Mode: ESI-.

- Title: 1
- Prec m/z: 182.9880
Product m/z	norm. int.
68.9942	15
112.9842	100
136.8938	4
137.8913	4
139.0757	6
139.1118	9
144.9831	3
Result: Likely inorganic or metal-containing ion. This scan alone may not settle the call. Confidence 0.78. Elutes at 1359 s. Energy setting: 21.5.

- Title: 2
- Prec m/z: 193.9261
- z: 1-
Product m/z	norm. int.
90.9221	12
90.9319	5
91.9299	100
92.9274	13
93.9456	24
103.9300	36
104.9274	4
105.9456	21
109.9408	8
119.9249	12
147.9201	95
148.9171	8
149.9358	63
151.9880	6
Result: Likely inorganic or metal-containing ion. Confidence 0.80. Elutes at 1360 s. Energy setting: 21.5.

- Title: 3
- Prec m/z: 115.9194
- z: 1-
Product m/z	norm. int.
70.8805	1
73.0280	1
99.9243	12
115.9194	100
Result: Likely inorganic or metal-containing ion. This scan alone may not settle the call. Confidence 0.78. Elutes at 1361 s. Energy setting: 21.5.

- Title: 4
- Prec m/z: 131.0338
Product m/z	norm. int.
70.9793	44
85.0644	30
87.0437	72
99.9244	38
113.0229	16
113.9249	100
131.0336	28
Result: Precursor loses CO2 to 87.0437. The spectrum may be mixed. Elutes at 1356 s. Energy setting: 21.5.

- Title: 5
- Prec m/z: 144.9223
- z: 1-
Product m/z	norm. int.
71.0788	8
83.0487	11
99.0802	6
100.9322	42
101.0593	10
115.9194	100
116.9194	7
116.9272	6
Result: Likely inorganic or metal-containing ion. Confidence 0.80. Elutes at 1357 s. Energy setting: 21.5.

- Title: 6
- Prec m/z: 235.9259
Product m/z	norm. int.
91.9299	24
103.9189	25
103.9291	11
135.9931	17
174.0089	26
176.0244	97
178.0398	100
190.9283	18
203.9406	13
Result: Likely inorganic or metal-containing ion. This scan alone may not settle the call. Confidence 0.78. Elutes at 1360 s. Energy setting: 21.5.

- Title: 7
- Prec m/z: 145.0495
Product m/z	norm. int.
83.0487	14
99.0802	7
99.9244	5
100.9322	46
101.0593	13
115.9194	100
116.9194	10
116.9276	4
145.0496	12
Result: Likely inorganic or metal-containing ion. Confidence 0.80. The spectrum may be mixed. Elutes at 1360 s. Energy setting: 21.5.

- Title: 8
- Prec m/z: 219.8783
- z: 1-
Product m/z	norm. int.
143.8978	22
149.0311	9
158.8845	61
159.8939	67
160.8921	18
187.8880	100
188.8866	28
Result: Likely inorganic or metal-containing ion. Confidence 0.80. Elutes at 1357 s. Energy setting: 21.5.

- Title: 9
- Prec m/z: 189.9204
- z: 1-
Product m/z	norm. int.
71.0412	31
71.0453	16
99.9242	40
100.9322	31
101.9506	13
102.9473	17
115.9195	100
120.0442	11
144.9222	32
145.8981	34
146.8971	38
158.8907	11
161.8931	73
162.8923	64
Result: Likely inorganic or metal-containing ion. Confidence 0.80. Elutes at 1361 s. Energy setting: 21.5.

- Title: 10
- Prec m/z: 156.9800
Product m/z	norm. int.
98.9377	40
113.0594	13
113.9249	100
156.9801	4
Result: Likely inorganic or metal-containing ion. Confidence 0.80. Elutes at 1357 s. Energy setting: 21.5.

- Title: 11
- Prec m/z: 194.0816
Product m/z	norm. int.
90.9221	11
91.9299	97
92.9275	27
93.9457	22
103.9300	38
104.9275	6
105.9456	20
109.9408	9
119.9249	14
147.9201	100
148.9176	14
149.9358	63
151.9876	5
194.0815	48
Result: Likely inorganic or metal-containing ion. Confidence 0.80. The spectrum may be mixed. Elutes at 1358 s. Energy setting: 21.5.

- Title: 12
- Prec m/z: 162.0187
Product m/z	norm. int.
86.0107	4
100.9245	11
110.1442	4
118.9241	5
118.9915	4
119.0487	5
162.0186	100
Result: Likely inorganic or metal-containing ion. Confidence 0.80. Elutes at 1356 s. Energy setting: 21.5.

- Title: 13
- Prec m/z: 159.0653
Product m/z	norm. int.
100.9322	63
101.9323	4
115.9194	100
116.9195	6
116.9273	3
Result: Likely inorganic or metal-containing ion. Confidence 0.80. The spectrum may be mixed. Elutes at 1361 s. Energy setting: 21.5.

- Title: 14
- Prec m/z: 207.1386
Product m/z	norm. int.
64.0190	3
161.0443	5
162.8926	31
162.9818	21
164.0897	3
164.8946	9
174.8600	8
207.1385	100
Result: Tentative composition C13H19O2-. May be an in-source fragment. The spectrum may be mixed. Elutes at 1356 s. Energy setting: 21.5.

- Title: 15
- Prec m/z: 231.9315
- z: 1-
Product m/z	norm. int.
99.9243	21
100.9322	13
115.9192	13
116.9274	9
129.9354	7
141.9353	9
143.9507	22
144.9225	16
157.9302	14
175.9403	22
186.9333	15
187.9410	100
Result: Likely inorganic or metal-containing ion. Confidence 0.80. Elutes at 1360 s. Energy setting: 21.5.

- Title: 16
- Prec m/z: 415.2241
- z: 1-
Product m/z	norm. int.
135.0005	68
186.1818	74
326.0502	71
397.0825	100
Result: Tentative composition C23H31N2O5-. Much of the strong signal is not assigned to this ion. Elutes at 1359 s. Energy setting: 21.5.

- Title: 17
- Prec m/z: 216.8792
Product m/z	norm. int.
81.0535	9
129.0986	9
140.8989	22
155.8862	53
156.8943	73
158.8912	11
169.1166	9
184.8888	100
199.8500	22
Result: Likely inorganic or metal-containing ion. Confidence 0.80. Elutes at 1359 s. Energy setting: 21.5.

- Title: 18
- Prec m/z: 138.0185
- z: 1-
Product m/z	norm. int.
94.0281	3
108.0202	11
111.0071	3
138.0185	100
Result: Likely inorganic or metal-containing ion. This scan alone may not settle the call. Confidence 0.78. Elutes at 1357 s. Energy setting: 21.5.

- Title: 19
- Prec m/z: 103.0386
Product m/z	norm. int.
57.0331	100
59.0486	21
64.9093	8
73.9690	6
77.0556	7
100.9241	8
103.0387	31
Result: Precursor loses CO2 to 59.0486, CH2O2 to 57.0331. Elutes at 1360 s. Energy setting: 21.5.

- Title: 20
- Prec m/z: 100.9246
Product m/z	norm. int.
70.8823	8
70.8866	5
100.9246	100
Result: Likely inorganic or metal-containing ion. Confidence 0.80. The spectrum may be mixed. Elutes at 1359 s. Energy setting: 21.5.

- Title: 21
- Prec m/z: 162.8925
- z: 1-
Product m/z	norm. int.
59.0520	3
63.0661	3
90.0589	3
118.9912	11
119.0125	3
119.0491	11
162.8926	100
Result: Likely inorganic or metal-containing ion. This scan alone may not settle the call. Confidence 0.78. Elutes at 1356 s. Energy setting: 21.5.

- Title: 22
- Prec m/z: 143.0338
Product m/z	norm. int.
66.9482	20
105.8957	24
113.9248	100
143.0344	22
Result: Likely inorganic or metal-containing ion. This scan alone may not settle the call. Confidence 0.78. The spectrum may be mixed. Elutes at 1359 s. Energy setting: 21.5.

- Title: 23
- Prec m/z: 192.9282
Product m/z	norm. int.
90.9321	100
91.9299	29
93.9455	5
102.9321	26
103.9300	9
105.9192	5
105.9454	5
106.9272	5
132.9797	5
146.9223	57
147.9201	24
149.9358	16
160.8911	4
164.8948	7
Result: Likely inorganic or metal-containing ion. Confidence 0.80. Elutes at 1360 s. Energy setting: 21.5.

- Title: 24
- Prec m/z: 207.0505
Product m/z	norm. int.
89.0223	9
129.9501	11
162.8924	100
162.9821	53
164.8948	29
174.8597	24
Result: Likely inorganic or metal-containing ion. Confidence 0.80. The spectrum may be mixed. Elutes at 1356 s. Energy setting: 21.5.

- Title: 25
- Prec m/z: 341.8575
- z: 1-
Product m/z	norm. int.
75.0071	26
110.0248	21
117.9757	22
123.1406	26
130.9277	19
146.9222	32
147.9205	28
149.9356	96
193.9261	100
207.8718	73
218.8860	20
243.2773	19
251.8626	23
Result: Likely inorganic or metal-containing ion. Confidence 0.80. Elutes at 1356 s. Energy setting: 21.5.

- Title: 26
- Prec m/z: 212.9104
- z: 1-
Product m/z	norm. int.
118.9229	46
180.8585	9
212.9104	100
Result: Likely inorganic or metal-containing ion. Confidence 0.80. Elutes at 1358 s. Energy setting: 21.5.

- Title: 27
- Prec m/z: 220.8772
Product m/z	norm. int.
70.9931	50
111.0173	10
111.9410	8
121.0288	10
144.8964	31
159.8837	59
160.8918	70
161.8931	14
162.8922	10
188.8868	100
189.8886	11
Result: Likely inorganic or metal-containing ion. Confidence 0.80. Elutes at 1356 s. Energy setting: 21.5.

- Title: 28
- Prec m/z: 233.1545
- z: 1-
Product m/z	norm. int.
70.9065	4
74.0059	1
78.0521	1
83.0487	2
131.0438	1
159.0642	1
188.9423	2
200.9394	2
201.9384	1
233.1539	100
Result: Likely inorganic or metal-containing ion. This scan alone may not settle the call. Confidence 0.78. Elutes at 1357 s. Energy setting: 21.5.

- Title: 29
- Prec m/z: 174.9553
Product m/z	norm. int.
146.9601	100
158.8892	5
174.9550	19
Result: Likely inorganic or metal-containing ion. This scan alone may not settle the call. Confidence 0.78. Elutes at 1357 s. Energy setting: 21.5.

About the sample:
Sample origin: Solanum lycopersicum
Acquired on: Thermo Q Exactive Plus Orbitrap
Strain: Moneymaker
Treatment: hypoxia (48 h waterlogging)
Extract: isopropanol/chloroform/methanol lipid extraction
Material: roots
Method: C30 reversed phase, negative mode
Dataset: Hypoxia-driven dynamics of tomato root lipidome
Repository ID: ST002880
